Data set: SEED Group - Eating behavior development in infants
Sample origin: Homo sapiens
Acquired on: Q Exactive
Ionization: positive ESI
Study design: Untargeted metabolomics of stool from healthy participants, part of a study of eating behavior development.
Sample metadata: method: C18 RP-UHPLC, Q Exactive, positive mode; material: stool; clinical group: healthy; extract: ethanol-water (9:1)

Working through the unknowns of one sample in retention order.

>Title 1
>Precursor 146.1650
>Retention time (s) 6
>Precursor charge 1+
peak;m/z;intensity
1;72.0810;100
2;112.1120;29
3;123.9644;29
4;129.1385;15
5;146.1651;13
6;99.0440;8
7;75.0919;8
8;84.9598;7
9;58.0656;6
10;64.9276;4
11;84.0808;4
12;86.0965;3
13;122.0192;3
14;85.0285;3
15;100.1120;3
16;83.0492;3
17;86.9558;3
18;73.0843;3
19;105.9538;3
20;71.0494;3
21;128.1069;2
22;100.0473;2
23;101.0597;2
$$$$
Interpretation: [M+H]+ of C7H19N3; best candidate, uncertain: spermidine, NCCCCNCCCN. Likely class: Organonitrogen compounds. This scan alone may not settle the call. Estimated probability 0.54.
Structure candidates for C7H19N3 [M+H]+, most likely first: spermidine, NCCCCNCCCN (0.54); other (0.46)

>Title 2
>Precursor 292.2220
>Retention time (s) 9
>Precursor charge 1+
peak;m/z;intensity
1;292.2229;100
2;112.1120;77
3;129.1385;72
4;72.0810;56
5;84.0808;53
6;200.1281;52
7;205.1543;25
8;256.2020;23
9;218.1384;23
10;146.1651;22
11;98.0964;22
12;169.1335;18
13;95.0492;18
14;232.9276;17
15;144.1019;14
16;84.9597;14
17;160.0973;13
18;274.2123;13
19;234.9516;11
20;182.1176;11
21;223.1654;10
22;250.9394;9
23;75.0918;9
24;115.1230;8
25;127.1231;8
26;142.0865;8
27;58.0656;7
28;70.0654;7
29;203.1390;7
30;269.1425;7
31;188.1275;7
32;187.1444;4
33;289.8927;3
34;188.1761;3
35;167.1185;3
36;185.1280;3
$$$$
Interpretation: Tentative composition C13H30N3O4+. Estimated probability 0.69.

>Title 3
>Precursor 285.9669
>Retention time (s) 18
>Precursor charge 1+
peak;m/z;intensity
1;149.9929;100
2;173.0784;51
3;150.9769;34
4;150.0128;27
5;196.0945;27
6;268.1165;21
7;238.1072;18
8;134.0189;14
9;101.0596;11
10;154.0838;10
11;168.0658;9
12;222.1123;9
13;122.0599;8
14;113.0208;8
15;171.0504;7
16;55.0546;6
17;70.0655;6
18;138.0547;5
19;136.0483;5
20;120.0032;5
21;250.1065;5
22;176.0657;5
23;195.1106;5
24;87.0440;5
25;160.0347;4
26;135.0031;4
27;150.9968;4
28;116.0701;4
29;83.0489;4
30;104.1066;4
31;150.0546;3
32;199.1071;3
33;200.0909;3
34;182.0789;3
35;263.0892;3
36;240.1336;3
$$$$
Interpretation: Fragments with one fitting formula: 70.0655 C4H8N+, 55.0546 C4H7+.

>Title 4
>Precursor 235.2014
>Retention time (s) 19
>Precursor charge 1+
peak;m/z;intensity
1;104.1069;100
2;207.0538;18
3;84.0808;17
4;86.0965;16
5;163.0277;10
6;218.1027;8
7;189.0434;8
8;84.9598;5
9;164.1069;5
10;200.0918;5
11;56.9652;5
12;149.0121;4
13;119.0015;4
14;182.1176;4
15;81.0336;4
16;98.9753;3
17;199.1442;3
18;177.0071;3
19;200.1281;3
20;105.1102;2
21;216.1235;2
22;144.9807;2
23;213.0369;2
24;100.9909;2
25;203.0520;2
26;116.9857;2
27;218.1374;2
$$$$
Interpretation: Assigned ions: 104.1069 C5H14NO+, 86.0965 C5H12N+, 84.0808 C5H10N+. Tentative composition C11H27N2O3+. Estimated probability 0.60.

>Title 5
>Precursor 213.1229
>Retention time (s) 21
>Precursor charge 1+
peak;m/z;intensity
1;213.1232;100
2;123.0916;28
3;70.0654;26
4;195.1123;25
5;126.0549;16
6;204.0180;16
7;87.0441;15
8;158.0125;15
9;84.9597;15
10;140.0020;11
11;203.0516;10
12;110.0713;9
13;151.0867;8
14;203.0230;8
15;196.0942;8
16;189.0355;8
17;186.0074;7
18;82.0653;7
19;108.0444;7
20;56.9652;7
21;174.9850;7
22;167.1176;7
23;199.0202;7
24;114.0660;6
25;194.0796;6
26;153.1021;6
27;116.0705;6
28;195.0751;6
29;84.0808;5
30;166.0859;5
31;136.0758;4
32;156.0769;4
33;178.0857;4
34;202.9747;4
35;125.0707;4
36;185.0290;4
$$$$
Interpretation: Fragment formulas: 195.1123 C10H15N2O2+, 126.0549 C6H8NO2+, 123.0916 C7H11N2+, 70.0654 C4H8N+. Likely formula C10H16N2O3 ([M+H]+, ion C10H17N2O3+). Estimated probability 0.75.

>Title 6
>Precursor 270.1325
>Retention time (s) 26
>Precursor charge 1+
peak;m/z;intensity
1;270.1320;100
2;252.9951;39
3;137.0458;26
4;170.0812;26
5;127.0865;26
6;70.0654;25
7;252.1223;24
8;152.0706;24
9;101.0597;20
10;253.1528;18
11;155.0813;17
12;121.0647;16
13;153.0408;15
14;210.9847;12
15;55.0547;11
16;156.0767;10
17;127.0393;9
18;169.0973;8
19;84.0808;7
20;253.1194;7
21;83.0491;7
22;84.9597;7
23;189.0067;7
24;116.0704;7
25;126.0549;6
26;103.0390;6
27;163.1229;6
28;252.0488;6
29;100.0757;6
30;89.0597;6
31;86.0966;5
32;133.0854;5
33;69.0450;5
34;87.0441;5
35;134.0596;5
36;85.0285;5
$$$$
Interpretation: Tentative composition C13H20NO5+. Another ion of the same compound would help confirm this. Estimated probability 0.66.

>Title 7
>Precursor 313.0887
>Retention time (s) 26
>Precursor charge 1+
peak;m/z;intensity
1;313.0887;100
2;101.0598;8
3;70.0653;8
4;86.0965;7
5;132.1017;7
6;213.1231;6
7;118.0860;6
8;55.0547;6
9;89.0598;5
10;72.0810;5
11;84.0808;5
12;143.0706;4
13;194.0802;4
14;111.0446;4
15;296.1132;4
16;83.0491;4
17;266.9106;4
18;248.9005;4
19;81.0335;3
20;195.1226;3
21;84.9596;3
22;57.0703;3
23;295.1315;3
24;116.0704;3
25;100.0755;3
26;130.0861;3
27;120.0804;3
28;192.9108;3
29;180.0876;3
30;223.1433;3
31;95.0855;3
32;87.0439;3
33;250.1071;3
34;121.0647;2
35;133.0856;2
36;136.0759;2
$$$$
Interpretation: Fragments with one fitting formula: 101.0598 C5H9O2+, 86.0965 C5H12N+, 70.0653 C4H8N+. Possible markers: 86.0965 (leucine or isoleucine immonium), 70.0653 (proline immonium).

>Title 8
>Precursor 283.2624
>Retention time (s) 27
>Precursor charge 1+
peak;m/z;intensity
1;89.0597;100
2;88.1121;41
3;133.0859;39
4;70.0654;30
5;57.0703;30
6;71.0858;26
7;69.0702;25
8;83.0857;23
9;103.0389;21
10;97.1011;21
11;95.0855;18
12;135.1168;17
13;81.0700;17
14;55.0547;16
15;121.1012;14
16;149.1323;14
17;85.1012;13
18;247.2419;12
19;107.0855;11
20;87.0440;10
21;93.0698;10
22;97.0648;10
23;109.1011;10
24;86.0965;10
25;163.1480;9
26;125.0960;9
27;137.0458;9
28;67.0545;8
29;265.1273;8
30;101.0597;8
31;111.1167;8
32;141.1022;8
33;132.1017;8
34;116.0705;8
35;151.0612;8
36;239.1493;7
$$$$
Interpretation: Losses from the precursor: 2 H2O to 247.2419. Fragments with one fitting formula: 89.0597 C4H9O2+, 70.0654 C4H8N+, 57.0703 C4H9+. Possible markers: 89.0597 (polyethylene glycol unit), 70.0654 (proline immonium).

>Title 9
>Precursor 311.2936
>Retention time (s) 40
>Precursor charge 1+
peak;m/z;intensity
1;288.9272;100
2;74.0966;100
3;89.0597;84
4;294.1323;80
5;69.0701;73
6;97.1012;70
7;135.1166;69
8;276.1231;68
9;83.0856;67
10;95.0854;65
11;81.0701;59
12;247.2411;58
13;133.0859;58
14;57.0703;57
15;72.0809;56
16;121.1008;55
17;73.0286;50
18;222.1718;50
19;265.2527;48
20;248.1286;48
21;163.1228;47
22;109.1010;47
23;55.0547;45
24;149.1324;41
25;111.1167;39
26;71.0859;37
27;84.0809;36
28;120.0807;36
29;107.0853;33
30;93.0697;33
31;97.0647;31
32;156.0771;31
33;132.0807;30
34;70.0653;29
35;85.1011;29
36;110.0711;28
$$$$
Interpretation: Losses from the precursor: C2H6O to 265.2527. Fragments with one fitting formula: 89.0597 C4H9O2+, 74.0966 C4H12N+, 69.0701 C5H9+. Possible markers: 89.0597 (polyethylene glycol unit).

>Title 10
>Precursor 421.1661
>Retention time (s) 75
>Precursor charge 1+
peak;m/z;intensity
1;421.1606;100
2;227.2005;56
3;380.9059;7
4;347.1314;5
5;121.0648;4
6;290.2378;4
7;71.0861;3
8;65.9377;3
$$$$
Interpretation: Ranked ion formulas (unconfirmed): C16H30NaO11+ 0.10. Fragments with one fitting formula: 121.0648 C8H9O+, 71.0861 C5H11+.

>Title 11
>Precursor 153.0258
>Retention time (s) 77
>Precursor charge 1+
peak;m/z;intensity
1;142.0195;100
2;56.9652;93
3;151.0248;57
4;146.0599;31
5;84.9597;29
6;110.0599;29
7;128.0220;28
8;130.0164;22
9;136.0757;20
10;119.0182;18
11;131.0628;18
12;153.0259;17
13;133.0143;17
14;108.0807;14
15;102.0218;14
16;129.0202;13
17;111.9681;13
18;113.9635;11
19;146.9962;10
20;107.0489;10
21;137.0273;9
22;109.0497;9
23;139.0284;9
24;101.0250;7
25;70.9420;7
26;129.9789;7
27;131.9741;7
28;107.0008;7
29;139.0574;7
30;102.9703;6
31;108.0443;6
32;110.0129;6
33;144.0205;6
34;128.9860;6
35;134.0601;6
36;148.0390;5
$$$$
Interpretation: Fragments with one fitting formula: 108.0443 C6H6NO+, 107.0489 C7H7O+.

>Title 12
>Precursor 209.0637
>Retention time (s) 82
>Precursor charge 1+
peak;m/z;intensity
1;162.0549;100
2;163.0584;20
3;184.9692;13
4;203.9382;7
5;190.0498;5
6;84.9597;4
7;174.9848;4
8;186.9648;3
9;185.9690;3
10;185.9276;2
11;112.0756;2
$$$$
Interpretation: Likely formula C10H9NO4 ([M+H]+, ion C10H10NO4+). What was isolated is the M+1 isotope of that ion. Estimated probability 0.91.

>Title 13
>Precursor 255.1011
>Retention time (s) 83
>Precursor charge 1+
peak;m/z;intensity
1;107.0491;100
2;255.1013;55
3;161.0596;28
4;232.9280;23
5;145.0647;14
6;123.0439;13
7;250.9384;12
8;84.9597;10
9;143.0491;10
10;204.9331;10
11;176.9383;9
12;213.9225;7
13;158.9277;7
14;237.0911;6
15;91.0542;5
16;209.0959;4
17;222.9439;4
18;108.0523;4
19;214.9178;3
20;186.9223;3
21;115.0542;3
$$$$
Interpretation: Assigned ions: 161.0596 C10H9O2+, 145.0647 C10H9O+, 123.0439 C7H7O2+, 107.0491 C7H7O+. Likely formula C16H14O3 ([M+H]+, ion C16H15O3+). Estimated probability 0.70.

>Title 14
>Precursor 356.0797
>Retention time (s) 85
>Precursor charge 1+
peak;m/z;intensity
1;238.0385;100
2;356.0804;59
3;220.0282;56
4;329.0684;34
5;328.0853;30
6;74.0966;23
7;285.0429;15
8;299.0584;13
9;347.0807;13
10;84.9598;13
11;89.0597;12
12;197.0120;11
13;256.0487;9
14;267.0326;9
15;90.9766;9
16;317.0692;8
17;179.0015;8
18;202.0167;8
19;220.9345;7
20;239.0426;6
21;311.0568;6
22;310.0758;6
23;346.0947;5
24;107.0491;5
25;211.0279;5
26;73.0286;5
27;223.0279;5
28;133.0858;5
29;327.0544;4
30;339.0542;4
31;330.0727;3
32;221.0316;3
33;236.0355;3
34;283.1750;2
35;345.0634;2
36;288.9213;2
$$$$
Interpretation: Main product ions: 329.0684 C17H14ClN2O3+, 328.0853 C17H15ClN3O2+, 238.0385 C10H9ClN3O2+. Tentative composition C18H15ClN3O3+. Estimated probability 0.59.

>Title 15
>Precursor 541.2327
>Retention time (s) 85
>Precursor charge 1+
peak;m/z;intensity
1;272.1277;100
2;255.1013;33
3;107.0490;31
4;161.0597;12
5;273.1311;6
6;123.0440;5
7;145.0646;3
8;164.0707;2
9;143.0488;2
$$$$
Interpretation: Ranked ion formulas (unconfirmed): C32H33N2O6+ 0.47. Fragments with one fitting formula: 107.0490 C7H7O+.

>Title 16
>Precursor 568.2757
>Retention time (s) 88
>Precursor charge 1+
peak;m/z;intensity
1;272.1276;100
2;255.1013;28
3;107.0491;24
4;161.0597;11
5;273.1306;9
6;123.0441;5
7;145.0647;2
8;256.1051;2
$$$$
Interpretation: Fragments with one fitting formula: 107.0491 C7H7O+.
